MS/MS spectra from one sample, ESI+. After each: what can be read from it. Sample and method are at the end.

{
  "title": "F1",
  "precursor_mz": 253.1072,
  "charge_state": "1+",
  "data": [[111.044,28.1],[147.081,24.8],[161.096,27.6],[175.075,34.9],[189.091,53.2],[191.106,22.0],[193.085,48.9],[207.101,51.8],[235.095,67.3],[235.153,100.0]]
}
The ion is C13H17O5+. Estimated probability 1.00. It comes off at 258 s.

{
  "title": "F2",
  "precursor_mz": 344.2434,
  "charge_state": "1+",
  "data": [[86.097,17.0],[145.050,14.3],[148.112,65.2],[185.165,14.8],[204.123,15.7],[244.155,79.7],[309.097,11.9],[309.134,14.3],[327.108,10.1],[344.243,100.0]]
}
Tentative composition C18H34NO5+. The call may need more than this one scan. Estimated probability 0.58. It comes off at 258 s.

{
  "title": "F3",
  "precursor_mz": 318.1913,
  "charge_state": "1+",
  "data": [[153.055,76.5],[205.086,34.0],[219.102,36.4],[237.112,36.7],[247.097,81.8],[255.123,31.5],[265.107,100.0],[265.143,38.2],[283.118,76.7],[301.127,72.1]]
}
Reads as calcium adduct ion (CaC10H31N4O3Na+). Estimated probability 0.60. It comes off at 260 s.

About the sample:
Source given for the study: environmental samples
Material: algae extract 45% in marine DOM
Extract: PPL solid-phase extraction
Method: laboratory 1
Study: DOM LC-MS/MS Interlab Comparison 2020 COMPILED Dataset
Tags: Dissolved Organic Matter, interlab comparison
